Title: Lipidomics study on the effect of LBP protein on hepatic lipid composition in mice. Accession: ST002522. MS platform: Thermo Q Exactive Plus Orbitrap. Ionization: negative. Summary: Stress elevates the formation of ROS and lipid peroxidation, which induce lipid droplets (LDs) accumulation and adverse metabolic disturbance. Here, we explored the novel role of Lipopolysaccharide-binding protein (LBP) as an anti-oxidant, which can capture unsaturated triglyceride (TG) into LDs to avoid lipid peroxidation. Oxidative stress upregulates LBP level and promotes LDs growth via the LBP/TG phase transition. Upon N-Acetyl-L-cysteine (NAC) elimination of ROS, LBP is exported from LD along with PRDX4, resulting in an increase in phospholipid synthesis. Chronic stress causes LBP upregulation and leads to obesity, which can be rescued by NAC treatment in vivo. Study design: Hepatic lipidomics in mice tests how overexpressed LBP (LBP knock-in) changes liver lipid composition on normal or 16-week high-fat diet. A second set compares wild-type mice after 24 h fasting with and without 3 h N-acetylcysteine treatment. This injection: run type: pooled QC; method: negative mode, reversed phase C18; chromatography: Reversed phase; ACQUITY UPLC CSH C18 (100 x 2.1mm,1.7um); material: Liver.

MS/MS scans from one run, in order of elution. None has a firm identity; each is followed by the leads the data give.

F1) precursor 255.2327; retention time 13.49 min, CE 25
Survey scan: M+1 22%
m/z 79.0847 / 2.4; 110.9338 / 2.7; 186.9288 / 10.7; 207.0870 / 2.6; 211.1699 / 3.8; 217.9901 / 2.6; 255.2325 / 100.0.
Likely inorganic or metal-containing ion. This scan alone may not settle the call.

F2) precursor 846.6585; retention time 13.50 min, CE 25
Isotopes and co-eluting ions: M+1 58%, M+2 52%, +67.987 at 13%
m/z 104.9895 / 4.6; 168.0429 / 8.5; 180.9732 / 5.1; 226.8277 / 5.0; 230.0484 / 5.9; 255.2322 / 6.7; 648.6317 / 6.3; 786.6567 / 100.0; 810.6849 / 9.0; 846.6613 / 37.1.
Tentative composition C48H93ClNO8-.

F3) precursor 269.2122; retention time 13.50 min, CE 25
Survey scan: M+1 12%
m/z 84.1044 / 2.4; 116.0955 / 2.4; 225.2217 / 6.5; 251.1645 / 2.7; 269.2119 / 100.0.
Tentative composition C16H29O3-.

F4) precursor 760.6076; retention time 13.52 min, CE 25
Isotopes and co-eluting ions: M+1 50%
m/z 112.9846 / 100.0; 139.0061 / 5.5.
Tentative composition C44H83NNaO7-. This ion alone may not settle the call.
Assigned peaks: m/z 112.9846 C2H2NaO4-

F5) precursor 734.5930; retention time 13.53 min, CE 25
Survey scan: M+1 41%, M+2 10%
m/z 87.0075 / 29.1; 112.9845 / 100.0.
A weak lead: Cer 40:1;O2, C40H79NO3, [M+CF3COO]-. This ion alone may not settle the call.
Assigned peaks: m/z 112.9845 C2F3O2-

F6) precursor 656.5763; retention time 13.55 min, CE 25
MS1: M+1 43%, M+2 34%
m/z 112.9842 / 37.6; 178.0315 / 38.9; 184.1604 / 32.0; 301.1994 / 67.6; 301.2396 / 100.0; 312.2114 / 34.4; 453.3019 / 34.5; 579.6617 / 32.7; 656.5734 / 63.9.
The ion is C40H79ClNO3-. This ion alone may not settle the call.

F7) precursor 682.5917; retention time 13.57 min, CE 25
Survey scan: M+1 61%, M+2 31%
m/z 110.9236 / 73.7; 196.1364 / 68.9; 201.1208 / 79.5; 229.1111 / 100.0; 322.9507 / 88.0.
The ion is C42H81ClNO3-. This ion alone may not settle the call.

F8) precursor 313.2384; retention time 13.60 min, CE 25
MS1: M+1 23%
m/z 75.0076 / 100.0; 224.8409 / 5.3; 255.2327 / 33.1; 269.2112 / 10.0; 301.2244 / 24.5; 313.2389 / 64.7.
Tentative composition C18H33O4-.

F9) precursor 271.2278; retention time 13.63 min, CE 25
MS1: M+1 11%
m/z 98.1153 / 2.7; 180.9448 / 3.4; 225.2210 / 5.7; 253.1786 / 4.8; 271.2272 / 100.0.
The ion is C16H31O3-. This scan alone may not settle the call.

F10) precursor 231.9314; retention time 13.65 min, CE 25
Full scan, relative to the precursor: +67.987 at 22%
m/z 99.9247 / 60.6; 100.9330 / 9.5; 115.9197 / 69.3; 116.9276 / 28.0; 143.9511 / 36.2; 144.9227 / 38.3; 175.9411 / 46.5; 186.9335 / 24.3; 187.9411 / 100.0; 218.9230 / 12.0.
Likely inorganic or metal-containing ion.

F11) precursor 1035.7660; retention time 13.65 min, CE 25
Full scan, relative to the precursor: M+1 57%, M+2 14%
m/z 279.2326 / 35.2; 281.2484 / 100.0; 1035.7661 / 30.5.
Tentative composition C60H108O11P-. This scan alone may not settle the call.
Assigned peaks: m/z 279.2326 C18H31O2-; m/z 281.2484 C18H33O2-; m/z 1035.7661 C60H108O11P- precursor

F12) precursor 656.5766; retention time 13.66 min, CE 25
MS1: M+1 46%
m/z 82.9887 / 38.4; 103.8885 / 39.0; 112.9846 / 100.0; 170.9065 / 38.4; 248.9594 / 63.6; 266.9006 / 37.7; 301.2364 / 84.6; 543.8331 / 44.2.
Likely inorganic or metal-containing ion.

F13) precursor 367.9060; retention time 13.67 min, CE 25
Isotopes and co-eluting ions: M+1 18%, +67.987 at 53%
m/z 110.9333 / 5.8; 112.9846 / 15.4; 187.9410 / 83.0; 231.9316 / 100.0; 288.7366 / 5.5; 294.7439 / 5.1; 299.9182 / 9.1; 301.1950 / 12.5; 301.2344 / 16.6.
Likely inorganic or metal-containing ion.

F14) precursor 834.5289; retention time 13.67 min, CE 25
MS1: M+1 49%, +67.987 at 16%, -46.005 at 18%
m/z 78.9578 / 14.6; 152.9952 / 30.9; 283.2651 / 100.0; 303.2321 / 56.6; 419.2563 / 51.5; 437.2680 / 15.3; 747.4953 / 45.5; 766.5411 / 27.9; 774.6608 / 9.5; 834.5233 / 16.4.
The ion is C46H77NO10P-. Class: Glycerophospholipids.
Assigned peaks: m/z 152.9952 C3H6O5P-; m/z 303.2321 C20H31O2-; m/z 419.2563 C21H40O6P-; m/z 437.2680 C21H42O7P-; m/z 747.4953 C43H72O8P- loss of C3H5NO2; m/z 834.5233 C46H77NO10P- precursor

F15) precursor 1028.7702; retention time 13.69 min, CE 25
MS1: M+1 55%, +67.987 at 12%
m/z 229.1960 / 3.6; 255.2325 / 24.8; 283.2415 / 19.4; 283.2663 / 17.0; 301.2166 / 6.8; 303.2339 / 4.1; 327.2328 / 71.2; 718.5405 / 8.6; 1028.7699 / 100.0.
C61H107NO9P-; most likely C61H108NO9P as [M-H]-. No structure assigned.
Assigned peaks: m/z 229.1960 C17H25-; m/z 255.2325 C16H31O2-; m/z 301.2166 C20H29O2-; m/z 327.2328 C22H31O2-; m/z 1028.7699 C61H107NO9P- precursor
Ranked candidates for C61H108NO9P [M-H]-: CCC=CCC=CCC=CCC=CCC=CCC=CCCC(=O)OC(COC(=O)CCCCCCCCCCCCCCCCC)COP(=O)(O)OCCNC(=O)CCCCCCCCCCCCCCC, p=17%; CCC=CCC=CCC=CCC=CCC=CCC=CCCC(=O)OCC(COP(=O)(O)OCCNC(=O)CCCCCCCCCCCCCCC)OC(=O)CCCCCCCCCCCCCCCCC, p=14%; CCC=CCC=CCC=CCC=CCC=CCC=CCCC(=O)OC(COC(=O)CCCCCCCCCCCCCCC)COP(=O)(O)OCCNC(=O)CCCCCCCCCCCCCCCCC, p=5%; CCC=CCC=CCC=CCC=CCC=CCC=CCCC(=O)OCC(COP(=O)(O)OCCNC(=O)CCCCCCC)OC(=O)CCCCCCCCCCCCCCCCCCCCCCCCC, p=4%; other, p=60%

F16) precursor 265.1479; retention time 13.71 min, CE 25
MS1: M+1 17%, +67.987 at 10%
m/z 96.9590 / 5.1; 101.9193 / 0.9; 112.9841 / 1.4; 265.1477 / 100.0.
Tentative composition C12H25O4S-.
Assigned peaks: m/z 96.9590 HO4S-; m/z 265.1477 C12H25O4S- precursor
Ranked candidates for C12H26O4S [M-H]-: Dodecyl sulfate, CCCCCCCCCCCCOS(=O)(=O)O, p=30%; other, p=70%

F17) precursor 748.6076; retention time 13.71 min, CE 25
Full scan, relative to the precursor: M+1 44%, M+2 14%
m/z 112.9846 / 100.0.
Probably Cer 41:1;O2, C41H81NO3, as [M+CF3COO]-. This ion alone may not settle the call.
Assigned peaks: m/z 112.9846 C2F3O2-

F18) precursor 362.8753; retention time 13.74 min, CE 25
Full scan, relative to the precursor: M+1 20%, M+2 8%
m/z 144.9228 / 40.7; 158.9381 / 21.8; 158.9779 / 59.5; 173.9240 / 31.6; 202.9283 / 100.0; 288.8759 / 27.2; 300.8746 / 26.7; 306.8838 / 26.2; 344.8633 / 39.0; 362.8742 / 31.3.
Likely inorganic or metal-containing ion.

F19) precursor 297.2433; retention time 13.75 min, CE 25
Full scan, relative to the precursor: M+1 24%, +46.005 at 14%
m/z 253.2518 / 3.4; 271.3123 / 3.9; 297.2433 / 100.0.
Tentative composition C18H33O3-. This scan alone may not settle the call.

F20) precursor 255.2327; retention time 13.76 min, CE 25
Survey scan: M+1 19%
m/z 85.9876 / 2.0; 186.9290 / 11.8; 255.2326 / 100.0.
Likely inorganic or metal-containing ion. This scan alone may not settle the call.

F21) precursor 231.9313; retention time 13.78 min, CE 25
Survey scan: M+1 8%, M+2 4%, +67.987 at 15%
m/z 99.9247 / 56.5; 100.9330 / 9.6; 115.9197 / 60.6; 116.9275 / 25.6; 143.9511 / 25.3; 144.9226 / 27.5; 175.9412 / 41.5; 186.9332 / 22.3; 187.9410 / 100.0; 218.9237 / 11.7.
Likely inorganic or metal-containing ion.

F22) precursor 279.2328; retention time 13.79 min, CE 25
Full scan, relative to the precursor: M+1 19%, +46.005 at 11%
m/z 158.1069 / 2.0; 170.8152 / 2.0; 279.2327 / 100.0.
Tentative composition C18H31O2-. This scan alone may not settle the call.

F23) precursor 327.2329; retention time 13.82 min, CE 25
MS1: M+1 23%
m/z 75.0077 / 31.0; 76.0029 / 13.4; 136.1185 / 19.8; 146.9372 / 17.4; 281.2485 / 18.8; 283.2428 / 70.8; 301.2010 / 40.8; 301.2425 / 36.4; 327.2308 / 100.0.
Tentative composition C22H31O2-. This scan alone may not settle the call. Much of the strong signal is not assigned to this ion.

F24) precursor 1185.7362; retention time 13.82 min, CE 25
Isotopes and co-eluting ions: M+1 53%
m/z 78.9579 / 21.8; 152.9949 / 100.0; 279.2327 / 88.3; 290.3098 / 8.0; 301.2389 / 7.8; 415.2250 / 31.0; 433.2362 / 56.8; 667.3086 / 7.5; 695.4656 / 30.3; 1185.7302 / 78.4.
C63H111O16P2-; most likely C63H112O16P2 as [M-H]-. No structure assigned. Class: Glycerophospholipids.
Assigned peaks: m/z 152.9949 C3H6O5P-; m/z 279.2327 C18H31O2-; m/z 301.2389 C17H33O4-; m/z 415.2250 C21H36O6P-; m/z 433.2362 C21H38O7P-; m/z 695.4656 C39H68O8P-; m/z 1185.7302 C63H111O16P2- precursor
Ranked candidates for C63H112O16P2 [M-H]-: CCCCCC=CCC=CCCCCCCCC(=O)OCC(O)COP(=O)(O)OCC(O)COP(=O)(O)OCC(COC(=O)CCCCCCCC=CCC=CCCCCC)OC(=O)CCCCCCCC=CCC=CCCCCC, p=43%; 1,2,2'-trilinoleoyl-,1'-monolysocardiolipin, CCCCCC=CCC=CCCCCCCCC(=O)OCC(COP(=O)(O)OCC(O)COP(=O)(O)OCC(CO)OC(=O)CCCCCCCC=CCC=CCCCCC)OC(=O)CCCCCCCC=CCC=CCCCCC, p=15%; other, p=42%

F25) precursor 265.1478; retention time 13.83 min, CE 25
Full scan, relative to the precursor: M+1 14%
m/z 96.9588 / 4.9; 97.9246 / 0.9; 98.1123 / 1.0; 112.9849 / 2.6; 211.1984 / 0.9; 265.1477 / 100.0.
The ion is C12H25O4S-. This scan alone may not settle the call.

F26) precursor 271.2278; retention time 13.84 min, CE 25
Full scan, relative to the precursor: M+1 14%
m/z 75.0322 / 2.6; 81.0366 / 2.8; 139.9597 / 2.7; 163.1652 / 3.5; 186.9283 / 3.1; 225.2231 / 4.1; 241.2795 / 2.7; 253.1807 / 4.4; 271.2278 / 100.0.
Tentative composition C16H31O3-.

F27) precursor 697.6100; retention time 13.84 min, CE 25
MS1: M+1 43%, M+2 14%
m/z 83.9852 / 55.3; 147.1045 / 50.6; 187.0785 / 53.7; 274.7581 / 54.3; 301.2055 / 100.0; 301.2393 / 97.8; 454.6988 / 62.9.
Likely inorganic or metal-containing ion. This scan alone may not settle the call.

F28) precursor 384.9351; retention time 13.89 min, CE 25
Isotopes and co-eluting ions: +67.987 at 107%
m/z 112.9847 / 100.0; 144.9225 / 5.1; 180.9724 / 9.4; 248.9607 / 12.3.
Reads as salt cluster ion (C6O6F9Na2-).

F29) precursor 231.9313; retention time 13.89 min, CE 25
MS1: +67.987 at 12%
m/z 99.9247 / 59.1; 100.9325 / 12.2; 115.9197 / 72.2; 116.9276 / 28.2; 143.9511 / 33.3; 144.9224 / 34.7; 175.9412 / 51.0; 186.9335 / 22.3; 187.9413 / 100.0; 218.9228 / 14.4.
Likely inorganic or metal-containing ion.

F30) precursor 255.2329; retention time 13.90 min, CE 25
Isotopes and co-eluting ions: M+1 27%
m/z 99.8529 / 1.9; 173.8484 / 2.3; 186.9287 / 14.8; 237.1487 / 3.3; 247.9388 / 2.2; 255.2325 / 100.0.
Tentative composition C16H31O2-. Possibly formed in the source.
